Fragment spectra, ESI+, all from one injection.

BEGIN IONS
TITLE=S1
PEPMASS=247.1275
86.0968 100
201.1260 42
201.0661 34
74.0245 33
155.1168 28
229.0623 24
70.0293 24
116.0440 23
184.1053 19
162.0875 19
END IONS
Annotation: C10H19N2O5+; most likely C10H18N2O5 as [M+H]+. No structure assigned. Observed at 141 s.

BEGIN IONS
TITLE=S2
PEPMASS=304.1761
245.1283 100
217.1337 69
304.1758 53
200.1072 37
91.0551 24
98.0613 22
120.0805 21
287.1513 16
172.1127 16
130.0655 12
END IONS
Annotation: Likely N=C(N)NCCCC1NC(=O)C(Cc2ccccc2)NC1=O or a close isomer (C15H21N5O2, [M+H]+). Class: Carboxylic acids and derivatives. (p = 0.77). Observed at 141 s.
Peak assignments: 304.1758 = C15H22N5O2+ precursor; 287.1513 = C15H19N4O2+ (loss of NH3); 245.1283 = C14H17N2O2+ (loss of CH5N3); 217.1337 = C13H17N2O+ (loss of C2H5N3O); 200.1072 = C13H14NO+ (loss of C2H8N4O); 172.1127 = C12H14N+ (loss of C3H8N4O2); 130.0655 = C9H8N+ (loss of C6H14N4O2); 120.0805 = C8H10N+ (loss of C7H12N4O2); 91.0551 = C7H7+
Possible structures for C15H21N5O2 [M+H]+ (probability): N=C(N)NCCCC1NC(=O)C(Cc2ccccc2)NC1=O 0.77; something else 0.23

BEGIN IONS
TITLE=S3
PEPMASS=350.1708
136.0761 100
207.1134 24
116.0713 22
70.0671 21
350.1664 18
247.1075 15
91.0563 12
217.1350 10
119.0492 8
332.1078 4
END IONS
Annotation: [M+H]+ of C17H23N3O5; a weak lead is Ala-Tyr-Pro, CC(N)C(=O)NC(Cc1ccc(O)cc1)C(=O)N1CCCC1C(=O)O or something close to it. Class: Carboxylic acids and derivatives. (p = 0.52). Observed at 141 s.
Peak assignments: 247.1075 = C13H15N2O3+ (loss of C4H9NO2); 217.1350 = C13H17N2O+ (loss of C4H7NO4); 207.1134 = C11H15N2O2+ (loss of C6H9NO3); 136.0761 = C8H10NO+; 119.0492 = C8H7O+; 116.0713 = C5H10NO2+
Possible structures for C17H23N3O5 [M+H]+ (probability): Ala-Tyr-Pro, CC(N)C(=O)NC(Cc1ccc(O)cc1)C(=O)N1CCCC1C(=O)O 0.26; Tyr-Ala-Pro, CC(NC(=O)C(N)Cc1ccc(O)cc1)C(=O)N1CCCC1C(=O)O 0.14; something else 0.60

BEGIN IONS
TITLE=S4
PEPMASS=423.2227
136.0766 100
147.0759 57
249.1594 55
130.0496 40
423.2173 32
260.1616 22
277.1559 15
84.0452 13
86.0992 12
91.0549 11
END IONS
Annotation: [M+H]+ of C20H30N4O6; a weak lead is Tyr-Leu-Gln, CC(C)CC(NC(=O)C(N)Cc1ccc(O)cc1)C(=O)NC(CCC(N)=O)C(=O)O or something close to it. Class: Polypeptides. (p = 0.52). Observed at 141 s.
Peak assignments: 277.1559 = C15H21N2O3+ (loss of C5H10N2O3); 260.1616 = C11H22N3O4+ (loss of C9H9NO2); 249.1594 = C14H21N2O2+ (loss of C6H10N2O4); 147.0759 = C5H11N2O3+; 136.0766 = C8H10NO+; 130.0496 = C5H8NO3+; 91.0549 = C7H7+; 84.0452 = C4H6NO+
Possible structures for C20H30N4O6 [M+H]+ (probability): Tyr-Leu-Gln, CC(C)CC(NC(=O)C(N)Cc1ccc(O)cc1)C(=O)NC(CCC(N)=O)C(=O)O 0.17; something else 0.83

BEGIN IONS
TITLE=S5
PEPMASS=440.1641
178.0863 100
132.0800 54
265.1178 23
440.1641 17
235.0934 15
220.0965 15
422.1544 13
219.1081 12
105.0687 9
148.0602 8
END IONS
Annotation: Losses from the precursor: H2O to 422.1544. Observed at 142 s.

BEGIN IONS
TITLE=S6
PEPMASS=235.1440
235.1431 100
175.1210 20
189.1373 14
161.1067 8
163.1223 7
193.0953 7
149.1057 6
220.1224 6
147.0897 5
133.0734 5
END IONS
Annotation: Composition C13H19N2O2+; not identified further. This scan alone may not settle the call. Observed at 142 s.

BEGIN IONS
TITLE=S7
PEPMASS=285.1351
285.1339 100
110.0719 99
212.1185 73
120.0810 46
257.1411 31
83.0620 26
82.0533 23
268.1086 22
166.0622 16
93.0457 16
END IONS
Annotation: [M+H]+ of C15H16N4O2; a weak lead is CYCLO(-HIS-PHE), O=C1NC(Cc2cnc[nH]2)C(=O)NC1Cc1ccccc1 or something close to it. Class: Carboxylic acids and derivatives. (p = 0.70). Observed at 142 s.
Peak assignments: 285.1339 = C15H17N4O2+ precursor; 268.1086 = C15H14N3O2+ (loss of NH3); 257.1411 = C14H17N4O+ (loss of CO); 212.1185 = C13H14N3+ (loss of C2H3NO2); 166.0622 = C7H8N3O2+ (loss of C8H9N); 120.0810 = C8H10N+ (loss of C7H7N3O2); 110.0719 = C5H8N3+ (loss of C10H9NO2); 93.0457 = C5H5N2+ (loss of C10H12N2O2)
Possible structures (probability): CYCLO(-HIS-PHE), O=C1NC(Cc2cnc[nH]2)C(=O)NC1Cc1ccccc1 as [M+H]+ 0.70; Phe-his, NC(Cc1ccccc1)C(=O)NC(Cc1cnc[nH]1)C(=O)O as [M+H-H2O]+ 0.09; something else 0.21

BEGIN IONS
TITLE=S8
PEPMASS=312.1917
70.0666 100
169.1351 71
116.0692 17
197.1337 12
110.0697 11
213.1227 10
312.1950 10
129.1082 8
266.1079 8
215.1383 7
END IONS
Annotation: Composition C15H26N3O4+; not identified further. This scan alone may not settle the call. Observed at 142 s.

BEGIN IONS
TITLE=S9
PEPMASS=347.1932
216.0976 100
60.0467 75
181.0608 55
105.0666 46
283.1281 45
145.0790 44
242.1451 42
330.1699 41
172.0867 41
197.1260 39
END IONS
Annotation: Tentative composition C14H27N4O6+. This spectrum alone may not be enough to confirm it. Observed at 143 s.

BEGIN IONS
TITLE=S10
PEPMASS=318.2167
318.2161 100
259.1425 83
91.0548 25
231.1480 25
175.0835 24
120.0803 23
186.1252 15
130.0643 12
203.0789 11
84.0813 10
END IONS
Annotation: Candidate ion formulas, none certain: C18H28N3O2+ (62% of fragment height). By mass alone: 120.0803 C8H10N+, 91.0548 C7H7+, 84.0813 C5H10N+. Possible markers: 120.0803 (phenylalanine immonium), 91.0548 (benzyl or tropylium). Observed at 143 s.

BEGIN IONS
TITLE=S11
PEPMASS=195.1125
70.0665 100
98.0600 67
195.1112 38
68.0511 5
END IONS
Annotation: Composition C10H15N2O2+; not identified further. This scan alone may not settle the call. Observed at 144 s.

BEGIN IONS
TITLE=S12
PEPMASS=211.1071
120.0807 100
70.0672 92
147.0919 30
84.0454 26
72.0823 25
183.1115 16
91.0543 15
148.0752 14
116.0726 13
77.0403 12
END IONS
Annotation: Tentative composition C10H15N2O3+. This scan alone may not settle the call. (p = 0.80). Observed at 144 s.
Peak assignments: 148.0752 = C9H10NO+ (loss of CH5NO2); 147.0919 = C9H11N2+ (loss of CH2O2 + H2O); 120.0807 = C8H10N+ (loss of C2H5NO3); 91.0543 = C7H7+ (loss of C3H8N2O3); 84.0454 = C4H6NO+ (loss of C6H9NO2)

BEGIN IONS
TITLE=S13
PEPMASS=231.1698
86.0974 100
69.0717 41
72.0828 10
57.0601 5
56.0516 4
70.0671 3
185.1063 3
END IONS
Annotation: Tentative composition C11H23N2O3+. This ion alone may not settle the call. (p = 0.85). Observed at 144 s.
Peak assignments: 86.0974 = C5H12N+ (loss of C6H11NO3)

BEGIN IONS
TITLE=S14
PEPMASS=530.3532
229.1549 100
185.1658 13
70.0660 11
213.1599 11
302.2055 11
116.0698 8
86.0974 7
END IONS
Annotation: By mass alone: 116.0698 C5H10NO2+, 86.0974 C5H12N+, 70.0660 C4H8N+. Observed at 145 s.

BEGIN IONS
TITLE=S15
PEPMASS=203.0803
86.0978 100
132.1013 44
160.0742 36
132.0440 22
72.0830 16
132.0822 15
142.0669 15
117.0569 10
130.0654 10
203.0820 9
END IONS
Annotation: Tentative composition C11H11N2O2+. This spectrum alone may not be enough to confirm it. Much of the strong signal is not assigned to this ion. Observed at 147 s.

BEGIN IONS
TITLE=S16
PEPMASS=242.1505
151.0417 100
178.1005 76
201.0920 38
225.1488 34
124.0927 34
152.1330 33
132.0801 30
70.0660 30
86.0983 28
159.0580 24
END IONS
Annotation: By mass alone: 70.0660 C4H8N+. Possible markers: 70.0660 (proline immonium). Observed at 148 s.

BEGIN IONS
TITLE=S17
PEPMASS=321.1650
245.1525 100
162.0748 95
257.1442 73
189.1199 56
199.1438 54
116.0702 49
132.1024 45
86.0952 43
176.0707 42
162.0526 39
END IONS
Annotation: By mass alone: 116.0702 C5H10NO2+. Observed at 149 s.

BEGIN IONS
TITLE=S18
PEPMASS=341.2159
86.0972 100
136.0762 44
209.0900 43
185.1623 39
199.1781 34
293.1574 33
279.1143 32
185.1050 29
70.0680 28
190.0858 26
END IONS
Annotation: By mass alone: 136.0762 C8H10NO+, 86.0972 C5H12N+. Possible markers: 136.0762 (tyrosine immonium), 86.0972 (leucine or isoleucine immonium). Observed at 149 s.

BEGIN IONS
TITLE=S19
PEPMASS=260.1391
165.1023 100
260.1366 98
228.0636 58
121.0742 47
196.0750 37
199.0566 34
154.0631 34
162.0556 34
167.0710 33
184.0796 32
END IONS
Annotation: No annotation. Observed at 149 s.

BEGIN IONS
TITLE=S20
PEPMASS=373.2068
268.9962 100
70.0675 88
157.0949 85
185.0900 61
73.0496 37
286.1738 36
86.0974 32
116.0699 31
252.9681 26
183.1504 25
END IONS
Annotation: Tentative composition C16H29N4O6+. This scan alone may not settle the call. Observed at 150 s.

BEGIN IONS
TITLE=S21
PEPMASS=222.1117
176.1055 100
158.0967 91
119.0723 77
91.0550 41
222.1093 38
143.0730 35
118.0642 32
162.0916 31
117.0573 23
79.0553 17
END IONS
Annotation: Composition C12H16NO3+; not identified further. Class: Carboxylic acids and derivatives. (p = 1.00). Observed at 151 s.
Peak assignments: 162.0916 = C10H12NO+ (loss of C2H4O2); 158.0967 = C11H12N+ (loss of CH2O2 + H2O); 143.0730 = C10H9N+•; 119.0723 = C8H9N+•; 118.0642 = C8H8N+ (loss of C4H8O3); 117.0573 = C8H7N+•; 91.0550 = C7H7+ (loss of C5H9NO3); 79.0553 = C6H7+ (loss of C6H9NO3)

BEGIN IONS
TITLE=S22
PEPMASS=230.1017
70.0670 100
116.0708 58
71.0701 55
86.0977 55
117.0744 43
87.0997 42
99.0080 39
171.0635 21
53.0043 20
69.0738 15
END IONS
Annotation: Tentative composition C10H16NO5+. Observed at 151 s.

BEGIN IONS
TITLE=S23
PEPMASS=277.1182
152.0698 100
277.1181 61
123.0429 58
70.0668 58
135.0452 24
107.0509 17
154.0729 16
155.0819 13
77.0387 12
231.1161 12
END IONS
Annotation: [M+H]+ of C14H16N2O4; a weak lead is JS-3, O=C1NC(Cc2ccc(O)c(O)c2)C(=O)N2CCCC12 or something close to it. Observed at 151 s.

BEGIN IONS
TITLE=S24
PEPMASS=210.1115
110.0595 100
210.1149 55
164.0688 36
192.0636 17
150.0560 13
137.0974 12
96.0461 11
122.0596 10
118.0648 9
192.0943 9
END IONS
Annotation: By mass alone: 118.0648 C8H8N+. Observed at 152 s.

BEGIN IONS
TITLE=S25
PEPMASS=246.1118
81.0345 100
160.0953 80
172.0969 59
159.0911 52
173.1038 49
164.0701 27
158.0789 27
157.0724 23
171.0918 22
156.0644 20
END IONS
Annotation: Composition C14H16NO3+; not identified further. Possibly formed in the source. Observed at 152 s.

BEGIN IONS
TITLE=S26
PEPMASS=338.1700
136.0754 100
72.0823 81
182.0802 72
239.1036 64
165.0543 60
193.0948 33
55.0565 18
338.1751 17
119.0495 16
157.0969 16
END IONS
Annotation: [M+H]+ of C16H23N3O5; a weak lead is Val-Gly-Tyr, CC(C)C(N)C(=O)NCC(=O)NC(Cc1ccc(O)cc1)C(=O)O or something close to it. Class: Polypeptides. (p = 0.63). Observed at 152 s.
Peak assignments: 338.1751 = C16H24N3O5+ precursor; 239.1036 = C11H15N2O4+ (loss of C5H9NO); 182.0802 = C9H12NO3+ (loss of C7H12N2O2); 165.0543 = C9H9O3+ (loss of C7H15N3O2); 157.0969 = C7H13N2O2+ (loss of C9H11NO3); 136.0754 = C8H10NO+; 119.0495 = C8H7O+
Possible structures for C16H23N3O5 [M+H]+ (probability): Val-Gly-Tyr, CC(C)C(N)C(=O)NCC(=O)NC(Cc1ccc(O)cc1)C(=O)O 0.63; something else 0.37

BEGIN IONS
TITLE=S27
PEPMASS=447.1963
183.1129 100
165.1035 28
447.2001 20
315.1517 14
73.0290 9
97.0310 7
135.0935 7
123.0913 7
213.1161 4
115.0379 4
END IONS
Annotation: Tentative composition C19H31N2O10+. (p = 0.55). Observed at 152 s.
Peak assignments: 447.2001 = C19H31N2O10+ precursor; 183.1129 = C9H15N2O2+; 165.1035 = C9H13N2O+; 123.0913 = C7H11N2+; 73.0290 = C3H5O2+

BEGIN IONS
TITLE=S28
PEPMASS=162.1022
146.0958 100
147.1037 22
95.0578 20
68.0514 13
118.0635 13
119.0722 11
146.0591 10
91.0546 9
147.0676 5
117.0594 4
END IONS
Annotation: Composition C9H12N3+; not identified further. Possibly formed in the source. Much of the strong signal is not assigned to this ion. Observed at 152 s.

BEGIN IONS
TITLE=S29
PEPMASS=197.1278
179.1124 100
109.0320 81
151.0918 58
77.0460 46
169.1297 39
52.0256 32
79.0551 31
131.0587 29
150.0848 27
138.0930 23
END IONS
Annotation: C10H17N2O2+; most likely C10H16N2O2 as [M+H]+. No structure assigned. Much of the strong signal is not assigned to this ion. Observed at 153 s.

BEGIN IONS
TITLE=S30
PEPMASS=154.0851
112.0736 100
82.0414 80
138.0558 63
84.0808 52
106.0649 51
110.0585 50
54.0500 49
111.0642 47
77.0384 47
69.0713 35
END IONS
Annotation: By mass alone: 106.0649 C7H8N+, 84.0808 C5H10N+, 77.0384 C6H5+. Possible markers: 84.0808 (lysine or pipecolate immonium). Observed at 153 s.

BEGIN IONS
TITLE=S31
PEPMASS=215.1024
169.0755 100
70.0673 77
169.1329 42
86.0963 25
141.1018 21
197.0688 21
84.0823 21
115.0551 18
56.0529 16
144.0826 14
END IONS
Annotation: Tentative composition C9H15N2O4+. Much of the strong signal is not assigned to this ion. Observed at 154 s.

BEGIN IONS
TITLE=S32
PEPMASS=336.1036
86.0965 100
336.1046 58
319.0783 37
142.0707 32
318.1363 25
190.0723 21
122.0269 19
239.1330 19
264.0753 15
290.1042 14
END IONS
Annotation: Tentative composition C12H22N3O4S2+. (p = 0.51). Observed at 154 s.
Peak assignments: 336.1046 = C12H22N3O4S2+ precursor; 319.0783 = C12H19N2O4S2+ (loss of NH3); 190.0723 = C8H16NS2+ (loss of C4H6N2O4); 122.0269 = C3H8NO2S+; 86.0965 = C5H12N+

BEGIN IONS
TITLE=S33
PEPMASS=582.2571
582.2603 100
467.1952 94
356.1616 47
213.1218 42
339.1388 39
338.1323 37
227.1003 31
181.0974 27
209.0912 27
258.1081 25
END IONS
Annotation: C25H37N6O10+; most likely C25H36N6O10 as [M+H]+. No structure assigned. The selected precursor is its M+1 isotope peak. (p = 0.78). Observed at 154 s.

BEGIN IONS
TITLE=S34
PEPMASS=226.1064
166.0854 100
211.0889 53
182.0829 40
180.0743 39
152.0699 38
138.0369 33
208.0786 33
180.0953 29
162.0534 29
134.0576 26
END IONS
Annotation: C11H16NO4+; most likely C11H15NO4 as [M+H]+. No structure assigned. Observed at 154 s.

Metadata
Source given for the study: vinegar
Instrument: Agilent 5977B,  TripleTOF5600
Material: commercial vinegar
Dataset: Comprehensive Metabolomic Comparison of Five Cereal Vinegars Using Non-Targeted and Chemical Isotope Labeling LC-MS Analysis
Tags: GC-MS, LC-MS
